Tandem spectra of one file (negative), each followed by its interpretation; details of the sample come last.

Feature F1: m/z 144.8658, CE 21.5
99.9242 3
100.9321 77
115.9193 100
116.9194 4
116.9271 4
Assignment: Likely inorganic or metal-containing ion. Confidence 0.80. The spectrum may be mixed. tR 2.2 min.

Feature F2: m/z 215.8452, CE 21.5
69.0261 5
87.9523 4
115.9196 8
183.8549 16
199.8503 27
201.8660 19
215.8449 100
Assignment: Likely inorganic or metal-containing ion. Confidence 0.80. tR 2.2 min.

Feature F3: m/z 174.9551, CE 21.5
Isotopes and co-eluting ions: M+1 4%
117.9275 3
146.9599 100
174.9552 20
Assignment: Likely inorganic or metal-containing ion. Confidence 0.80. tR 2.2 min.

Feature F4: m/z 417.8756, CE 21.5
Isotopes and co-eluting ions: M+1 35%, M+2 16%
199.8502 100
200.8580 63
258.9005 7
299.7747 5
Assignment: Likely inorganic or metal-containing ion. Confidence 0.80. tR 2.2 min.

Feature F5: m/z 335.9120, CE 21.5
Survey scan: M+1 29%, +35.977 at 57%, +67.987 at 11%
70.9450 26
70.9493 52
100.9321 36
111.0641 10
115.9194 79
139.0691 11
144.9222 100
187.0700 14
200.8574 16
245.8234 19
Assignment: Likely inorganic or metal-containing ion. Confidence 0.80. tR 2.1 min.

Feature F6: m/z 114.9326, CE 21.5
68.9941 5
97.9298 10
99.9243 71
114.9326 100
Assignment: Likely inorganic or metal-containing ion. This scan alone may not settle the call. Confidence 0.78. tR 2.2 min.

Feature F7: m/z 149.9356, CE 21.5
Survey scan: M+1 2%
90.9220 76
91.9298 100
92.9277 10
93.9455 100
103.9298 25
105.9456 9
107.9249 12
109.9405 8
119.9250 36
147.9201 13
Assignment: Likely inorganic or metal-containing ion. Confidence 0.80. tR 2.2 min.

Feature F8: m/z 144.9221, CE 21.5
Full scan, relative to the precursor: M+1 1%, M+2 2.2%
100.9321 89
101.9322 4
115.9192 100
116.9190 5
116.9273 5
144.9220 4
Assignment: Likely inorganic or metal-containing ion. Confidence 0.80. tR 2.2 min.

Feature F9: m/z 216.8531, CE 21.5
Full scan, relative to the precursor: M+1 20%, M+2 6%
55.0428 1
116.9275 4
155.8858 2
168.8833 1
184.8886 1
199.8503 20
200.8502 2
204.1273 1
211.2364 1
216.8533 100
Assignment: Likely inorganic or metal-containing ion. Confidence 0.80. tR 2.2 min.

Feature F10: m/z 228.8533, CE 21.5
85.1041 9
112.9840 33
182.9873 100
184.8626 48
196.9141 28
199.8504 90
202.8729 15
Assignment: Likely inorganic or metal-containing ion. Confidence 0.80. The spectrum may be mixed. tR 2.1 min.

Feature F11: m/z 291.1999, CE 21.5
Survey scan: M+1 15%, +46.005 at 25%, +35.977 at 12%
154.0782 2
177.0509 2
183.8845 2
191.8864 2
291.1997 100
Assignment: Best ion formula, uncertain: C15H31O3S-. This scan alone may not settle the call. tR 2.1 min.

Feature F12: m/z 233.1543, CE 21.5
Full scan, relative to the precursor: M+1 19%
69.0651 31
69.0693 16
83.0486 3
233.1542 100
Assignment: Best ion formula, uncertain: C15H21O2-. Possibly formed in the source. tR 2.0 min.

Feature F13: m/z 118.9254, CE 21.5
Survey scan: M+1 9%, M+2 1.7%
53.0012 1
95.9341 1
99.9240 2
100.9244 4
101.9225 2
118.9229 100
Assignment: Likely inorganic or metal-containing ion. Confidence 0.65. tR 2.2 min.

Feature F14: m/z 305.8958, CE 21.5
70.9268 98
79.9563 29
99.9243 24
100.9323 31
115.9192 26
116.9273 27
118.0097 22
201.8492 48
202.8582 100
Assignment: Likely inorganic or metal-containing ion. Confidence 0.65. The spectrum may be mixed. tR 2.1 min.

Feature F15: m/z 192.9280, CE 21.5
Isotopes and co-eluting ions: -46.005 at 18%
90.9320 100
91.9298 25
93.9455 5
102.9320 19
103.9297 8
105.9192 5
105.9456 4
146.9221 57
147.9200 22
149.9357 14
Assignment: Likely inorganic or metal-containing ion. Confidence 0.80. tR 2.2 min.

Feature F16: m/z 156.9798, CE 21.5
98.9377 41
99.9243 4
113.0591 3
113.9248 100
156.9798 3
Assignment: Likely inorganic or metal-containing ion. Confidence 0.80. tR 2.1 min.

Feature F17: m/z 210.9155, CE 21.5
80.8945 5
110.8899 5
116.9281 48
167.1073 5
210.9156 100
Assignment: Likely inorganic or metal-containing ion. Confidence 0.65. tR 2.2 min.

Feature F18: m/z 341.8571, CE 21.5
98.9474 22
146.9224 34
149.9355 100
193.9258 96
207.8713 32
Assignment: Likely inorganic or metal-containing ion. Confidence 0.80. tR 2.1 min.

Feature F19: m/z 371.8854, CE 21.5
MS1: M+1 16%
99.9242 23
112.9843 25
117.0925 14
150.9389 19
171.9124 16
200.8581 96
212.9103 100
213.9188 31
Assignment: Likely inorganic or metal-containing ion. Confidence 0.80. tR 2.1 min.

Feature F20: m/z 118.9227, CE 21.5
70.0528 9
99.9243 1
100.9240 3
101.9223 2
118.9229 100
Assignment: Likely inorganic or metal-containing ion. Confidence 0.80. tR 2.1 min.

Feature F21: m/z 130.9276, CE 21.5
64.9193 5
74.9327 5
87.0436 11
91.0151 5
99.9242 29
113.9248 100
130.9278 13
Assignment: Likely inorganic or metal-containing ion. Confidence 0.80. tR 2.2 min.

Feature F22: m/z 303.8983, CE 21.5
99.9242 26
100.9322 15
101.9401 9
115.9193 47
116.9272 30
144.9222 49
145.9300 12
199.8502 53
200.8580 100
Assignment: Likely inorganic or metal-containing ion. Confidence 0.80. tR 2.1 min.

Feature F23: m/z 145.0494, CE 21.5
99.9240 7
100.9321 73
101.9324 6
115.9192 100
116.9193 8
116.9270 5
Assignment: Likely inorganic or metal-containing ion. Confidence 0.80. The spectrum may be mixed. tR 2.1 min.

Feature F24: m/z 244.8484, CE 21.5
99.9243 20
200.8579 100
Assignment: Likely inorganic or metal-containing ion. This scan alone may not settle the call. Confidence 0.78. tR 2.1 min.

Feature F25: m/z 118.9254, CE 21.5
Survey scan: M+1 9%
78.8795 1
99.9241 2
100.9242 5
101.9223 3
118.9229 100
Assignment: Likely inorganic or metal-containing ion. Confidence 0.80. tR 2.0 min.

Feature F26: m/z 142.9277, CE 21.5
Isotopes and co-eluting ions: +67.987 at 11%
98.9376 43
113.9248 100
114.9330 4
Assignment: Likely inorganic or metal-containing ion. This scan alone may not settle the call. Confidence 0.78. tR 2.0 min.

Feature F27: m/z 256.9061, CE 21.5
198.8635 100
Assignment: Likely inorganic or metal-containing ion. Confidence 0.65. tR 2.0 min.

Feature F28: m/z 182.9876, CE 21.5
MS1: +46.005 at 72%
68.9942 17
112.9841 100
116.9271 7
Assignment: Likely inorganic or metal-containing ion. Confidence 0.80. tR 2.1 min.

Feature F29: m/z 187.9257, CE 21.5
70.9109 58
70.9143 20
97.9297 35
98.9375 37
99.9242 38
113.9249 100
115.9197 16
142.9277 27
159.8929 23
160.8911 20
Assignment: Likely inorganic or metal-containing ion. Confidence 0.80. tR 2.2 min.

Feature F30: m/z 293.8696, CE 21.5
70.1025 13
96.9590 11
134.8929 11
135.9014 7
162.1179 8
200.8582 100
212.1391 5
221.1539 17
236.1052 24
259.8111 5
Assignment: Likely inorganic or metal-containing ion. Confidence 0.80. The spectrum may be mixed. tR 2.1 min.

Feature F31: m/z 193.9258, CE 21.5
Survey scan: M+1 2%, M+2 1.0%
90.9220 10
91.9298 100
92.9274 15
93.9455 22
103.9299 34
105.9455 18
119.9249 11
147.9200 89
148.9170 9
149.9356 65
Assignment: Likely inorganic or metal-containing ion. Confidence 0.80. tR 2.2 min.

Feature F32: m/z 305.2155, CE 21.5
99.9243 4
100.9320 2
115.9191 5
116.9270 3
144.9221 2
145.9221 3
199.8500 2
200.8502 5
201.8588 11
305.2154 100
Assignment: Best ion formula, uncertain: C16H33O3S-. The spectrum may be mixed. tR 2.1 min.

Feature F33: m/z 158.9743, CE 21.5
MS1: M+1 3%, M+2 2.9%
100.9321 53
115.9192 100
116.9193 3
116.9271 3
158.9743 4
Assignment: Likely inorganic or metal-containing ion. Confidence 0.80. tR 2.2 min.

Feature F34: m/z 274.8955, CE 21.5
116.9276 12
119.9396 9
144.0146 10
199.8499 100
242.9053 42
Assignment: Likely inorganic or metal-containing ion. Confidence 0.80. tR 2.2 min.

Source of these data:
Source: Solanum lycopersicum
Mass spectrometer: Thermo Q Exactive Plus Orbitrap
Run details: treatment: control (no waterlogging); strain: Moneymaker; material: roots; extract: isopropanol/chloroform/methanol lipid extraction; method: C30 reversed phase, negative mode; chromatography: Reversed phase; Thermo Accucore C30 (150 x 2.1mm,2.6um)
Dataset: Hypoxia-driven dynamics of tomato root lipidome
